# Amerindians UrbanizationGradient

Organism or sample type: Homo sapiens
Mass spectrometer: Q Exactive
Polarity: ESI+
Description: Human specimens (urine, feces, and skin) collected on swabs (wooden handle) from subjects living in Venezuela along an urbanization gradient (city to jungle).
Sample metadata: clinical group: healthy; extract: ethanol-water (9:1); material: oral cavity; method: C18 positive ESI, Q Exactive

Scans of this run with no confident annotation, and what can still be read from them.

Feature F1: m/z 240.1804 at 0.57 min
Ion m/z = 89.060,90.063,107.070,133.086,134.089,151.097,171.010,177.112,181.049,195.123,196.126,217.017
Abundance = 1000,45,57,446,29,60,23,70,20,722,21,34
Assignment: Neutral losses: C2H7N to 195.123. Peaks explained: 195.123 C8H19O5+, 177.112 C8H17O4+, 151.097 C6H15O4+, 89.060 C4H9O2+. [M+NH4]+ of C10H22O5, probably 3,6,9,12-Tetraoxatetradecan-1-ol, CCOCCOCCOCCOCCO. Likely class: Organooxygen compounds. Estimated probability 0.73.
Ranked candidates for C10H22O5 [M+NH4]+: 0.73 3,6,9,12-Tetraoxatetradecan-1-ol, CCOCCOCCOCCOCCO | 0.27 none of these

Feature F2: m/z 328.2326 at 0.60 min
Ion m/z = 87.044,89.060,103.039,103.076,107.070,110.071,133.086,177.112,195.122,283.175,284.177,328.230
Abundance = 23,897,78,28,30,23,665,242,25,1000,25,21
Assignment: Neutral losses: C2H7N to 283.175. Main product ions: 283.175 C12H27O7+, 177.112 C8H17O4+, 133.086 C6H13O3+, 89.060 C4H9O2+. [M+NH4]+ of C14H30O7; best candidate, uncertain: CCOCCOCCOCCOCCOCCOCCO. Likely class: Organooxygen compounds. Estimated probability 0.62.
Ranked candidates for C14H30O7 [M+NH4]+: 0.62 CCOCCOCCOCCOCCOCCOCCO | 0.38 none of these

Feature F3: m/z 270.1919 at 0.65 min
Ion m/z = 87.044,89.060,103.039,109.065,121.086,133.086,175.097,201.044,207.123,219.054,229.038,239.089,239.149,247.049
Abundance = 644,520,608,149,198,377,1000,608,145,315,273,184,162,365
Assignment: No formula scored well. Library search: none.

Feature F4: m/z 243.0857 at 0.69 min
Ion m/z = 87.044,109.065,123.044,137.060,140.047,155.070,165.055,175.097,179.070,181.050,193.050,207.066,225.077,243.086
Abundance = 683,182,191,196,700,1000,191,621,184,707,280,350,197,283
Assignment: Neutral losses: 2 H2O to 207.066, CH2O2 + H2O to 179.070. [M+H]+ of C11H14O6; best candidate, uncertain: 2,3-dihydroxy-1-(4-hydroxy-3,5-dimethoxyphenyl)propan-1-one, COc1cc(C(=O)C(O)CO)cc(OC)c1O. Estimated probability 0.57.
Ranked candidates for C11H14O6 [M+H]+: 0.57 2,3-dihydroxy-1-(4-hydroxy-3,5-dimethoxyphenyl)propan-1-one, COc1cc(C(=O)C(O)CO)cc(OC)c1O | 0.04 methyl 2-hydroxy-2-(4-hydroxy-3,5-dimethoxyphenyl)acetate, COC(=O)C(O)c1cc(OC)c(O)c(OC)c1 | 0.39 none of these

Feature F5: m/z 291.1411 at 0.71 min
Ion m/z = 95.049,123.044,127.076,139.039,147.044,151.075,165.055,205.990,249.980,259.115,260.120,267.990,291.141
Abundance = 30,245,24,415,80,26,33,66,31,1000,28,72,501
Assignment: Neutral losses: CH4O to 259.115. C11H24NaO7+; most likely C11H24O7 as [M+Na]+. No structure assigned. Another ion of the same compound would help confirm this. Estimated probability 0.79.

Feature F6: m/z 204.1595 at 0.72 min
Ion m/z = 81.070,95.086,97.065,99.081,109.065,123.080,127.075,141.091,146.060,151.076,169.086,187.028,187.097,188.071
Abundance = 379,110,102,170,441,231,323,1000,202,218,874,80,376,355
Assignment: C10H22NO3+; most likely C10H18O3 as [M+NH4]+. No structure assigned. Estimated probability 0.77.

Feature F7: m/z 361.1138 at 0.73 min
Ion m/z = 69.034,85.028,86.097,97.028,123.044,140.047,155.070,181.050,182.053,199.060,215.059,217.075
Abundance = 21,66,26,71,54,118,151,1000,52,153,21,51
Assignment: Neutral losses: C6H10O5 to 199.060, C6H12O6 to 181.050. Tentatively COc1cc(C(=O)OCC2OC(O)C(O)C(O)C2O)cc(OC)c1O or a related isomer (C15H20O10, [M+H]+). Estimated probability 0.52.
Ranked candidates for C15H20O10 [M+H]+: 0.31 COc1cc(C(=O)OCC2OC(O)C(O)C(O)C2O)cc(OC)c1O | 0.69 none of these

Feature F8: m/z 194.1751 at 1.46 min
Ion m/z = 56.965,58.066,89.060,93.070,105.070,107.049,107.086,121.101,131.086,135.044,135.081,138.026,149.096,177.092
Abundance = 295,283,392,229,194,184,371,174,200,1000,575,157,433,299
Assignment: Best ion formula, uncertain: C9H24NO3+. This spectrum alone may not be enough to confirm it.

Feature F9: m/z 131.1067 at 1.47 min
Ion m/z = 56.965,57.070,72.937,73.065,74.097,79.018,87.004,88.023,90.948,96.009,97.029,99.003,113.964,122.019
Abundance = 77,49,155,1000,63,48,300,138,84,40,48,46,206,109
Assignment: C7H15O2+; most likely C7H14O2 as [M+H]+. No structure assigned. Estimated probability 0.80.
Ranked candidates for C7H14O2 [M+H]+: 0.27 4-methoxy-4-methylpentan-2-one, COC(C)(C)CC(C)=O | 0.03 and trans-2-Isopropyl-4-methyl-1,3-dioxolane, CC1COC(C(C)C)O1 | 0.70 none of these

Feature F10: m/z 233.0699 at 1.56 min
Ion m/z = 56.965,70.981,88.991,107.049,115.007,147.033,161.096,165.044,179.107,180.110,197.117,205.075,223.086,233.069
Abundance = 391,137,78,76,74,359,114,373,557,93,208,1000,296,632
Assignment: Probably not a sample metabolite as such: calcium adduct ion, CaC8H17O5+. Estimated probability 0.52.

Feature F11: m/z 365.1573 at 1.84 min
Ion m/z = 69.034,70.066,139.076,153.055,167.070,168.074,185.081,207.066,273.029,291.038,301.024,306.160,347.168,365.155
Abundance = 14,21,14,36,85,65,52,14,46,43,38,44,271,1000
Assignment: Small ions: 153.055 C8H9O3+, 139.076 C8H11O2+, 70.066 C4H8N+, 69.034 C4H5O+. No formula scored well. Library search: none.

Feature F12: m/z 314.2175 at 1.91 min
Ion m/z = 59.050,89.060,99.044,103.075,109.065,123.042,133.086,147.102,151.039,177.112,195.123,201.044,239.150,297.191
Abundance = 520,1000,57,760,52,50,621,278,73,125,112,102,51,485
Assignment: Neutral losses: NH3 to 297.191. Peaks explained: 103.075 C5H11O2+, 89.060 C4H9O2+. [M+NH4]+ of C13H28O7, probably hexaethylene glycol monomethyl ether, COCCOCCOCCOCCOCCOCCO. Likely class: Organooxygen compounds. Estimated probability 0.76.
Ranked candidates for C13H28O7 [M+NH4]+: 0.76 hexaethylene glycol monomethyl ether, COCCOCCOCCOCCOCCOCCO | 0.24 none of these

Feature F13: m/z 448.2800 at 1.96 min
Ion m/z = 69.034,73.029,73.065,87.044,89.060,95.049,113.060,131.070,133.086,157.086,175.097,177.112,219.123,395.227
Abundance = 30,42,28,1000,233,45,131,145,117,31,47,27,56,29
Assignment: Small ions: 89.060 C4H9O2+, 87.044 C4H7O2+. Ranked ion formulas (unconfirmed): C24H38N3O5+ (score 0.11, explains 94%). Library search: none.

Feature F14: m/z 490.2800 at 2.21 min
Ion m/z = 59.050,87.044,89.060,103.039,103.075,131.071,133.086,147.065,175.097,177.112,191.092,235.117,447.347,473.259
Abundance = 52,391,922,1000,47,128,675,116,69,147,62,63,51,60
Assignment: Ranked ion formulas (unconfirmed): C27H40NO7+ (score 0.54, explains 93%). Assuming C27H40NO7+: fragment formulas: 131.071 C6H11O3+, 103.039 C4H7O3+, 87.044 C4H7O2+. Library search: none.

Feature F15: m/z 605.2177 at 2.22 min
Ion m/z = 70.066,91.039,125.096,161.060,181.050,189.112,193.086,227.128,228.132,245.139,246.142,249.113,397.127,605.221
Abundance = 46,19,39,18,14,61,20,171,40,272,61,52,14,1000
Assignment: Small ions: 91.039 C3H7O3+, 70.066 C4H8N+. No formula scored well. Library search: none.

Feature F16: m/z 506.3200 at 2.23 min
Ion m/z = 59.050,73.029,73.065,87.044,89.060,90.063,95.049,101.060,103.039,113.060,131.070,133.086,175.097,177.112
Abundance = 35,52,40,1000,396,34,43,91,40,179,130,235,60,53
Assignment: Best ion formula, uncertain: C21H48NO12+. Likely class: Organooxygen compounds. Estimated probability 0.69.
Ranked candidates for C21H44O12 [M+NH4]+: 0.10 OCCOCCOCC(COCCOCCO)(COCCOCCO)COCCOCCO | 0.05 COC(O)COCCOCCOCCOCCOCCOCCOCCOCCOCCO | 0.85 none of these

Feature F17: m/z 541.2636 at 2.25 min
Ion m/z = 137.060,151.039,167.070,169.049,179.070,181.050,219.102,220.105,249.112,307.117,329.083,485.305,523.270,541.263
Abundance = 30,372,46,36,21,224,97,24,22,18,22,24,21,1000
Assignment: [M+K]+ of C22H46O12, probably undecaethylene glycol, OCCOCCOCCOCCOCCOCCOCCOCCOCCOCCOCCO. Another ion of the same compound would help confirm this. Estimated probability 0.77.

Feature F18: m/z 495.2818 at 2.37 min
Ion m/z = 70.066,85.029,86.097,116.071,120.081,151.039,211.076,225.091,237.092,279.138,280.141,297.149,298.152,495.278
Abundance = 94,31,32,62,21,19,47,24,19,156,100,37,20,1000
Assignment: Small ions: 120.081 C8H10N+, 116.071 C5H10NO2+, 86.097 C5H12N+, 85.029 C4H5O2+, 70.066 C4H8N+. No formula scored well. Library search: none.

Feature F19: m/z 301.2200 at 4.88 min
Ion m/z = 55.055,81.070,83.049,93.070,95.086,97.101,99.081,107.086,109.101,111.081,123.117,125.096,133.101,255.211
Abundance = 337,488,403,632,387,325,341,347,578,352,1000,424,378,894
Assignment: Small ions: 123.117 C9H15+, 109.101 C8H13+, 93.070 C7H9+, 83.049 C5H7O+, 81.070 C6H9+. No formula scored well. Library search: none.

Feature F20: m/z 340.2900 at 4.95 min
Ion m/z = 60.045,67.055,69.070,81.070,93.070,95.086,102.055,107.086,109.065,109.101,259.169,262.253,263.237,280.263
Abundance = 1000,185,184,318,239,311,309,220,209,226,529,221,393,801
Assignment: Small ions: 102.055 C4H8NO2+, 95.086 C7H11+, 93.070 C7H9+, 81.070 C6H9+, 60.045 C2H6NO+. No formula scored well. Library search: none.

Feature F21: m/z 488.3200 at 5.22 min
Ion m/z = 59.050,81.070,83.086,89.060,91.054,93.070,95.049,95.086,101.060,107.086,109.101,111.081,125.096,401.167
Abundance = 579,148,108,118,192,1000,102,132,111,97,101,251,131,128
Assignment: Small ions: 95.086 C7H11+, 93.070 C7H9+, 91.054 C7H7+, 81.070 C6H9+, 59.050 C3H7O+. Ranked ion formulas (unconfirmed): C29H46NO3S+ (score 0.25, explains 95%); C25H46NO8+ (score 0.09, explains 95%). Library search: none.

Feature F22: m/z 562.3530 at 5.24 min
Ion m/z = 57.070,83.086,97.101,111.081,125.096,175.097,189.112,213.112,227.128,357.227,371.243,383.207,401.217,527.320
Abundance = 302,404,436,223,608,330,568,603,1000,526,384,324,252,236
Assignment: Small ions: 97.101 C7H13+, 83.086 C6H11+, 57.070 C4H9+. No formula scored well. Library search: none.

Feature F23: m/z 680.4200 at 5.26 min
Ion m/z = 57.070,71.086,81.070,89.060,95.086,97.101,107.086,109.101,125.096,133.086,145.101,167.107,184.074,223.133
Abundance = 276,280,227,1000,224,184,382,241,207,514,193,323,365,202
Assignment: Small ions: 109.101 C8H13+, 107.086 C8H11+, 89.060 C4H9O2+, 71.086 C5H11+, 57.070 C4H9+. Ranked ion formulas (unconfirmed): C33H62NO13+ (score 0.15, explains 100%). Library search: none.

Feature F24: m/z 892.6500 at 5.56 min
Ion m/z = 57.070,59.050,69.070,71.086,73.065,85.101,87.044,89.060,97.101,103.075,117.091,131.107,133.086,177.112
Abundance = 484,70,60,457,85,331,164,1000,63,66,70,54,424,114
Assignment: Small ions: 89.060 C4H9O2+, 87.044 C4H7O2+, 85.101 C6H13+, 71.086 C5H11+, 57.070 C4H9+. No formula scored well. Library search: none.

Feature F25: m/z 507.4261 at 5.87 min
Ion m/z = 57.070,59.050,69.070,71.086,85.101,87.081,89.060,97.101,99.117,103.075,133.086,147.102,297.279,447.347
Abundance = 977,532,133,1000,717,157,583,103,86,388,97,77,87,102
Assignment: C28H59O7+; most likely C28H58O7 as [M+H]+. No structure assigned. Likely class: Organooxygen compounds. Estimated probability 0.80.
Ranked candidates for C28H58O7 [M+H]+: 0.20 CCCCCCCCCCCCCOCC(C)OCC(C)OCC(C)OCCOCCOCCO | 0.16 CCCCCCCCCCCCOCC(C)OCC(C)OCC(C)OCC(C)OCCOCCO | 0.04 CCCCCCCCCCCCCCOCC(C)OCC(C)OCCOCCOCCOCCO | 0.60 none of these

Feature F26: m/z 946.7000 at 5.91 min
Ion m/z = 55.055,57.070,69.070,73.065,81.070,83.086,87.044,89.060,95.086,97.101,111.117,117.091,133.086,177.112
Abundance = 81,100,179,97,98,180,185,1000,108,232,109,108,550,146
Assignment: Tentatively CCCCCCCCC=CCCCCCCCCOCCOCCOCCOCCOCCOCCOCCOCCOCCOCCOCCOCCOCCOCCOCCO or a related isomer (C48H96O16, [M+NH4]+). Estimated probability 0.51.
Ranked candidates for C48H96O16 [M+NH4]+: 0.38 CCCCCCCCC=CCCCCCCCCOCCOCCOCCOCCOCCOCCOCCOCCOCCOCCOCCOCCOCCOCCOCCO | 0.62 none of these

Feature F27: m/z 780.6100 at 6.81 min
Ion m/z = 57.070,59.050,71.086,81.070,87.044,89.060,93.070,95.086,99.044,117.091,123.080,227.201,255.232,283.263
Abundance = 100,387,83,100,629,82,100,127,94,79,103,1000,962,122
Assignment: Small ions: 95.086 C7H11+, 93.070 C7H9+, 87.044 C4H7O2+, 59.050 C3H7O+, 57.070 C4H9+. No formula scored well. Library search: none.

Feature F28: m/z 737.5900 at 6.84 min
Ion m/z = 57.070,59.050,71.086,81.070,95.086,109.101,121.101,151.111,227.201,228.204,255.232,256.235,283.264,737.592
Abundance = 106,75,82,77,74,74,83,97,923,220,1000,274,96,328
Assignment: Small ions: 109.101 C8H13+, 81.070 C6H9+, 71.086 C5H11+, 59.050 C3H7O+, 57.070 C4H9+. Ranked ion formulas (unconfirmed): C44H81O8+ (score 0.26, explains 86%). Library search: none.

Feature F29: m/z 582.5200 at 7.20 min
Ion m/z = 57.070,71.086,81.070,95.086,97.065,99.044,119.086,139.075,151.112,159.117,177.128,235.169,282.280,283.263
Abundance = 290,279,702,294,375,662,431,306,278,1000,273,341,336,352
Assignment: Small ions: 159.117 C12H15+, 119.086 C9H11+, 95.086 C7H11+, 81.070 C6H9+, 57.070 C4H9+. Ranked ion formulas (unconfirmed): C34H68N3O4+ (score 0.14, explains 96%). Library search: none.
